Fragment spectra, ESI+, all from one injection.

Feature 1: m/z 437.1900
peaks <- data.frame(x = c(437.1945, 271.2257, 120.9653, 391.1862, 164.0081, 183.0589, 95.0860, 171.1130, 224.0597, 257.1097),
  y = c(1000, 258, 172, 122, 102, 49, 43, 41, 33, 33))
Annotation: Ion formula probably C24H30NaO6+. This ion alone may not settle the call. Observed at 8.7 min.

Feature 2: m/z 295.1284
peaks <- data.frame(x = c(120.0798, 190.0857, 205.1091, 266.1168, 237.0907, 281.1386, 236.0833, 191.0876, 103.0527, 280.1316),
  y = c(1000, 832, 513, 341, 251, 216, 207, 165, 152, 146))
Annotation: Likely formula C14H18N2O5 ([M+H]+, ion C14H19N2O5+). Class: Carboxylic acids and derivatives. This scan alone may not settle the call. Confidence 0.91. Observed at 8.8 min.
Peak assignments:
  103.0527 C8H7+
  190.0857 C11H12NO2+

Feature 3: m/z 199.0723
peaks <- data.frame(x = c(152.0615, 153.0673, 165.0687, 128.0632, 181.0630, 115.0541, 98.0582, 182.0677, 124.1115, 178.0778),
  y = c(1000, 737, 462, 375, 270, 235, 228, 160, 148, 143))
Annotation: Ion formula probably C13H11O2+. Confidence 0.87. Observed at 8.8 min.
Peak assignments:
  115.0541 C9H7+ (loss of C4H4O2)
  153.0673 C12H9+ (loss of CH2O2)
  181.0630 C13H9O+ (loss of H2O)

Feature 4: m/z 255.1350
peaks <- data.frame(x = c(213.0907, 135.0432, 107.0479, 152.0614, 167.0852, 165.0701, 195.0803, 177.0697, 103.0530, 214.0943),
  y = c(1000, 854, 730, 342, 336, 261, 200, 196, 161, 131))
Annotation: Likely calcium adduct ion: CaC14H24Na+. Confidence 0.52. Observed at 8.9 min.

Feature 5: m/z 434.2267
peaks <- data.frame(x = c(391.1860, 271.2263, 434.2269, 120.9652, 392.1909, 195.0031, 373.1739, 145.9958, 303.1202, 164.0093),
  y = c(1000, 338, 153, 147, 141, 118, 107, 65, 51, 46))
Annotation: Likely the lipid LPE 13:0 (C18H38NO7P, [M+Na]+). Confidence 0.79. Observed at 8.9 min.
Peak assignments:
  145.9958 C2H6NNaO3P+
  271.2263 C16H31O3+
  373.1739 C16H31NaO6P+ (loss of C2H7NO)
  391.1860 C16H33NaO7P+ (loss of C2H5N)
  434.2269 precursor

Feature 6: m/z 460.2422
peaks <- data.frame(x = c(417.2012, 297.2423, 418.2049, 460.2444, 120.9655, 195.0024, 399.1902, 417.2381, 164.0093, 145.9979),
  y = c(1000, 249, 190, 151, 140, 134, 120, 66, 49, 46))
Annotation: Likely formula C20H40NO7P ([M+Na]+, ion C20H40NNaO7P+). Class: Glycerophospholipids. Confidence 0.98. Observed at 9.3 min.
Peak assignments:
  297.2423 C18H33O3+
  399.1902 C18H33NaO6P+ (loss of C2H7NO)
  417.2012 C18H35NaO7P+ (loss of C2H5N)
  417.2381 C19H39NaO6P+ (loss of HNCO)
  460.2444 precursor

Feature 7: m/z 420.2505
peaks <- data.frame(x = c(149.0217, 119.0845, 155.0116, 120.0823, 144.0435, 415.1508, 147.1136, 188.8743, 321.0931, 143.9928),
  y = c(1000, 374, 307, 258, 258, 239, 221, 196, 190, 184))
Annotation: Ion formula probably C20H39NO6P+. This ion alone may not settle the call. Observed at 9.3 min.

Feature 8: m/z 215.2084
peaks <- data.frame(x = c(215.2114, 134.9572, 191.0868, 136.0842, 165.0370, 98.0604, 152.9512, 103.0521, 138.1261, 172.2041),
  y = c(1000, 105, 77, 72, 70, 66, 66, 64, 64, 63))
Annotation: Precursor loses HNCO to 172.2041. By mass alone: 172.2041 C11H26N+. Formula: undetermined. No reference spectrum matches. Observed at 9.3 min.

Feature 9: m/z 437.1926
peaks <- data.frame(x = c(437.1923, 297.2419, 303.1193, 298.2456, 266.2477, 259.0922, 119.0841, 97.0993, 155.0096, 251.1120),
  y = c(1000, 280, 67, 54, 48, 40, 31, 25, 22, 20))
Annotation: Ion formula C24H30NaO6+; adduct and structure open. This scan alone may not settle the call. Observed at 9.4 min.

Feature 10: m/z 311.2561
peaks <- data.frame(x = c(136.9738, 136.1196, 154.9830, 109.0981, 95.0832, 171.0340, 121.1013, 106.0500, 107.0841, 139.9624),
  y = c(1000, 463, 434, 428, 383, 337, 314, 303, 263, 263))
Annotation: By mass alone: 121.1013 C9H13+. Formula: undetermined. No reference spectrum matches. Observed at 9.7 min.

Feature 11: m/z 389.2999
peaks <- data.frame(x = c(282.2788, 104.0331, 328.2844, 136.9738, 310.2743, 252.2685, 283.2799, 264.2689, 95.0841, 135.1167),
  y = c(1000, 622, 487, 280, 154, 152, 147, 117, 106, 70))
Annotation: By mass alone: 135.1167 C10H15+, 104.0331 C3H6NO3+. Ranked ion formulas (unconfirmed): C20H41N2O5+, score 0.24. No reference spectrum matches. Observed at 9.7 min.

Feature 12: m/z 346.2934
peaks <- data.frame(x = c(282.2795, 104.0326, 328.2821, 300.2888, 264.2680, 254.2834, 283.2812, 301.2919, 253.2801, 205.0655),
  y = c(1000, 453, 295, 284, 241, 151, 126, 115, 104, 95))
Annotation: Ion formula probably C19H40NO4+. Confidence 0.83. Observed at 9.8 min.
Peak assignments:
  104.0326 C3H6NO3+
  254.2834 C17H36N+ (loss of C2H4O4)
  264.2680 C18H34N+ (loss of CH6O4)
  282.2795 C18H36NO+ (loss of CH2O2 + H2O)
  300.2888 C18H38NO2+ (loss of CH2O2)
  328.2821 C19H38NO3+ (loss of H2O)

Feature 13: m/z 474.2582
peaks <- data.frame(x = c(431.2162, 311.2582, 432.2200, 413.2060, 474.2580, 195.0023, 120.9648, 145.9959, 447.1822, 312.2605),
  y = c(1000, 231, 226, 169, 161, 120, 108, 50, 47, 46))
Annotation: A weak lead: LPE 16:1, C21H42NO7P, [M+Na]+. Confidence 0.52. Observed at 9.9 min.
Peak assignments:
  145.9959 C2H6NNaO3P+
  311.2582 C19H35O3+
  413.2060 C19H35NaO6P+ (loss of C2H7NO)
  431.2162 C19H37NaO7P+ (loss of C2H5N)
  474.2580 precursor

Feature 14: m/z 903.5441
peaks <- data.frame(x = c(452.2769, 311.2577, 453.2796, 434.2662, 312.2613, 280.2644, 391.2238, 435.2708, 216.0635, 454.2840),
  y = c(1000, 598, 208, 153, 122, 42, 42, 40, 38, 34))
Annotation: Ion formula probably C42H85N2O14P2+. Class: Glycerophospholipids. Confidence 0.82. Observed at 9.9 min.
Peak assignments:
  280.2644 C18H34NO+

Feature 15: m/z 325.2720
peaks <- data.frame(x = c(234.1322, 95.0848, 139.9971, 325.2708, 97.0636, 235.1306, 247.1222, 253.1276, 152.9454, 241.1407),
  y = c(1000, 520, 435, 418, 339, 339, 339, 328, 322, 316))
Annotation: Formula: undetermined. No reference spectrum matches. Observed at 10.1 min.

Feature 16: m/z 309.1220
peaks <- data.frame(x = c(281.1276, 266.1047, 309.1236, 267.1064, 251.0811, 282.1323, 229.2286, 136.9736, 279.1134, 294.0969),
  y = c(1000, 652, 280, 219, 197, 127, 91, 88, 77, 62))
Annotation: Precursor loses CO to 281.1276. Ranked ion formulas (unconfirmed): C18H17N2O3+, score 0.47. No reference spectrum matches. Observed at 10.1 min.

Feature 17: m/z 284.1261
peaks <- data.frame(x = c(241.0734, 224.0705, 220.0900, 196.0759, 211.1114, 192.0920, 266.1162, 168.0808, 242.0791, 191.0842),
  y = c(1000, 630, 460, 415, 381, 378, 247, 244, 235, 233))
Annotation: Precursor loses H2O to 266.1162. Formula: undetermined. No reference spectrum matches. Observed at 10.1 min.

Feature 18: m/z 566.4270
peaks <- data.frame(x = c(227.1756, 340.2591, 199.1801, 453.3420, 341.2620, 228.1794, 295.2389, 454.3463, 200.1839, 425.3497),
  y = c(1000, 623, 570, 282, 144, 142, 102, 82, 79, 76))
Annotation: [M+H]+ of C30H55N5O5; a weak lead is Viscumamide, CCC(C)C1NC(=O)C(CC(C)C)NC(=O)C(C(C)CC)NC(=O)C(CC(C)C)NC(=O)C(CC(C)C)NC1=O or something close to it. Class: Carboxylic acids and derivatives. Confidence 0.52. Observed at 10.6 min.
Possible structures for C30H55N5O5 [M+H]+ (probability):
  CC(C)CC1NC(=O)C(CC(C)C)NC(=O)C(CC(C)C)NC(=O)C(CC(C)C)NC(=O)C(CC(C)C)NC1=O (0.19)
  Viscumamide, CCC(C)C1NC(=O)C(CC(C)C)NC(=O)C(C(C)CC)NC(=O)C(CC(C)C)NC(=O)C(CC(C)C)NC1=O (0.13)
  Clavatustide C, CCC(C)C1NC(=O)C(CC(C)C)NC(=O)C(CC(C)C)NC(=O)C(CC(C)C)NC(=O)C(C(C)CC)NC1=O (0.07)
  Cyclo-(L-Ile-Leu-Leu-Leu-Leu), CCC(C)C1NC(=O)C(CC(C)C)NC(=O)C(CC(C)C)NC(=O)C(CC(C)C)NC(=O)C(CC(C)C)NC1=O (0.07)
  none of these (0.54)
Peak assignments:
  199.1801 C11H23N2O+
  340.2591 C18H34N3O3+

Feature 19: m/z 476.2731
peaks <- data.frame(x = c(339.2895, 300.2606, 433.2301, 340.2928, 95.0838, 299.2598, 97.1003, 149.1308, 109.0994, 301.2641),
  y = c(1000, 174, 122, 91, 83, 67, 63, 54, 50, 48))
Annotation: Ion formula probably C21H44NNaO7P+. Observed at 10.7 min.

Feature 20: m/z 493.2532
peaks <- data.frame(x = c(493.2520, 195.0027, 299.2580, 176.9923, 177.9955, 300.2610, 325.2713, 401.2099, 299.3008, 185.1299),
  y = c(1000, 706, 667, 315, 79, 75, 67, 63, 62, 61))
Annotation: Likely the lipid LPG 15:0 (C21H43O9P, [M+Na]+). This scan alone may not settle the call. Confidence 0.74. Observed at 10.8 min.
Peak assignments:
  299.2580 C18H35O3+
  493.2520 precursor

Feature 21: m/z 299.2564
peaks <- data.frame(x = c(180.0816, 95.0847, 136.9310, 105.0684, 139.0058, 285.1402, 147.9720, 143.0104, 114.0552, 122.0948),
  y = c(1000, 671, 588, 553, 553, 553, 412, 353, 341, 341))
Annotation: Formula: undetermined. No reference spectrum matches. Observed at 10.8 min.

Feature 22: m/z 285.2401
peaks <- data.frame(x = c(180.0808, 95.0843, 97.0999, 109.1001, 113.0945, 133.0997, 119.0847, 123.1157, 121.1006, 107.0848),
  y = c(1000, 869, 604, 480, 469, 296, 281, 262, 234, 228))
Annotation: Ion formula probably C17H33O3+. This ion alone may not settle the call. Confidence 0.60. Observed at 10.9 min.
Peak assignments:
  95.0843 C7H11+
  97.0999 C7H13+
  107.0848 C8H11+
  109.1001 C8H13+
  113.0945 C7H13O+
  119.0847 C9H11+
  121.1006 C9H13+
  123.1157 C9H15+
  133.0997 C10H13+

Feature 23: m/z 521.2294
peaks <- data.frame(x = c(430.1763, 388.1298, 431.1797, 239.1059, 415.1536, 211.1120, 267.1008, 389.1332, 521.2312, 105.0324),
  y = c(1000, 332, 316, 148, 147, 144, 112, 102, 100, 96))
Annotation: Ranked ion formulas (unconfirmed): C34H33O5+, score 0.16. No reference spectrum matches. Observed at 11.1 min.

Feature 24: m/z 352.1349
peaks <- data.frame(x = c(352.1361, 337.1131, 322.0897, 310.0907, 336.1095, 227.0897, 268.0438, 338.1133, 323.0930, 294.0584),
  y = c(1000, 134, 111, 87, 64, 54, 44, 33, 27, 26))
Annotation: Precursor loses C3H6 to 310.0907. Ranked ion formulas (unconfirmed): C21H22NO2S+, score 0.46; C17H22NO7+, score 0.24. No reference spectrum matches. Observed at 11.1 min.

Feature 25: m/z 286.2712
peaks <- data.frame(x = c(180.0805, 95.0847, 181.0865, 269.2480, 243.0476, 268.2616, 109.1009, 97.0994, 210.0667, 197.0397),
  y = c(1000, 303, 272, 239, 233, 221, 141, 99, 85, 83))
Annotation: Ion formula probably C17H36NO2+. Some main peaks are unassigned, so the spectrum may be mixed. Observed at 11.2 min.

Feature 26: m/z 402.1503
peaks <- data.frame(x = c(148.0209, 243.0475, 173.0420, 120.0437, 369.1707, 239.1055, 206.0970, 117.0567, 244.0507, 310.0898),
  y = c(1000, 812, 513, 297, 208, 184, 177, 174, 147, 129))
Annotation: Ranked ion formulas (unconfirmed): C25H24NO2S+, score 0.27. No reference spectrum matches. Observed at 11.2 min.

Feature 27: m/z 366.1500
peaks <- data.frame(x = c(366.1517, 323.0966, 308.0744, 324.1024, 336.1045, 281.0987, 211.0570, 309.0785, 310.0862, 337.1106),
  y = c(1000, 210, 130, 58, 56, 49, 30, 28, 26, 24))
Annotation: Precursor loses C4H8 to 310.0862. Ranked ion formulas (unconfirmed): C16H25NNaO7+, score 0.11. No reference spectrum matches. Observed at 11.5 min.

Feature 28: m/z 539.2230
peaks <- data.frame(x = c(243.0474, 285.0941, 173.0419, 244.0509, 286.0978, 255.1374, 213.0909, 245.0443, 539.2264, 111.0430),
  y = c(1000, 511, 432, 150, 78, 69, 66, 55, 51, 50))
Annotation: Ion formula probably C34H35O4S+. Confidence 0.67. Observed at 11.9 min.
Peak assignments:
  111.0430 C6H7O2+
  173.0419 C11H9S+
  243.0474 C14H11O2S+
  285.0941 C17H17O2S+
  539.2264 precursor

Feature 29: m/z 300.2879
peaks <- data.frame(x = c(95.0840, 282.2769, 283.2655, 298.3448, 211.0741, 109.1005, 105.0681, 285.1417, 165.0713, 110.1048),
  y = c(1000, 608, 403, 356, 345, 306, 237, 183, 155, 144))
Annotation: Ion formula C18H38NO2+; adduct and structure open. Observed at 12.0 min.

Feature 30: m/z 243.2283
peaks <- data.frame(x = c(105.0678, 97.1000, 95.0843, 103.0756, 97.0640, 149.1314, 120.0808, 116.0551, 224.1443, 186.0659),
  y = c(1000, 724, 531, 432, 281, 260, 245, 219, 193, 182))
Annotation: By mass alone: 97.1000 C7H13+. Ranked ion formulas (unconfirmed): C15H31O2+, score 0.26. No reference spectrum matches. Observed at 12.8 min.

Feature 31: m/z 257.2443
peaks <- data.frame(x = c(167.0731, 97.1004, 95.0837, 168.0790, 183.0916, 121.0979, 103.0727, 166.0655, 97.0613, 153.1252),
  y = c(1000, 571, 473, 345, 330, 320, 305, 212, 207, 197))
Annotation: By mass alone: 97.1004 C7H13+. Formula: undetermined. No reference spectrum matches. Observed at 13.4 min.

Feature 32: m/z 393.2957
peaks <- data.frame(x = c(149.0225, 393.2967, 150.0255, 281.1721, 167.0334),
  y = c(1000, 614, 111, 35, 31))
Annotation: Likely formula C22H42O4 ([M+Na]+, ion C22H42NaO4+). Observed at 14.4 min.

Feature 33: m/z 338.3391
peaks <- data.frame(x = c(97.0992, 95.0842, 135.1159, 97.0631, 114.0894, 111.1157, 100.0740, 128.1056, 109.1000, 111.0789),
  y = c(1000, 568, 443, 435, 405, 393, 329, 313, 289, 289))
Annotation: Likely formula C22H43NO ([M+H]+, ion C22H44NO+). Class: Fatty Acyls. Confidence 0.96. Observed at 14.6 min.
Peak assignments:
  95.0842 C7H11+
  97.0631 C6H9O+
  97.0992 C7H13+
  100.0740 C5H10NO+
  109.1000 C8H13+
  111.0789 C7H11O+
  111.1157 C8H15+
  114.0894 C6H12NO+
  128.1056 C7H14NO+
  135.1159 C10H15+

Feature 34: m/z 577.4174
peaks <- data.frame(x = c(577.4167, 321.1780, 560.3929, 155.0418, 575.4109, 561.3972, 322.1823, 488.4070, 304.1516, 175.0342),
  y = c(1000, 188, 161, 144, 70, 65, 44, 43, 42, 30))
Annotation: Likely formula C31H58N2O6 ([M+Na]+, ion C31H58N2NaO6+). Confidence 0.75. Observed at 14.9 min.
Peak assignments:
  155.0418 C4H8N2NaO3+
  321.1780 C15H26N2NaO4+
  560.3929 C31H55NNaO6+ (loss of NH3)
  577.4167 precursor

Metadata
Sample origin: Photorhabdus or Xenorhabdus
Mass spectrometer: impact
Preparation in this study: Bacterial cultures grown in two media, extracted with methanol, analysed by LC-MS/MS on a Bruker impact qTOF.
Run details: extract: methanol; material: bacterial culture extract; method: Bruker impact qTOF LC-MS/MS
Title: PhotoXeno Thai screen
Repository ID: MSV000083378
